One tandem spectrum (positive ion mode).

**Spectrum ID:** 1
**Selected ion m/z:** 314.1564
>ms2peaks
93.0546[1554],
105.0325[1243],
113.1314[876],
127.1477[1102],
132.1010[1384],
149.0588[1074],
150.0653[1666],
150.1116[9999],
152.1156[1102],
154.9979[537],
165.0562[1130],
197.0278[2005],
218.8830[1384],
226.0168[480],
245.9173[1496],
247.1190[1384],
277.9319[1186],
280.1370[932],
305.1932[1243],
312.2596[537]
Fragments with one fitting formula: 150.1116 C6H16NO3+, 127.1477 C9H19+, 113.1314 C8H17+, 93.0546 C3H9O3+. No formula scored well. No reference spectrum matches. tR 157 s.

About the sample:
Organism listed for the study: Homo sapiens
Instrument: maXis
Run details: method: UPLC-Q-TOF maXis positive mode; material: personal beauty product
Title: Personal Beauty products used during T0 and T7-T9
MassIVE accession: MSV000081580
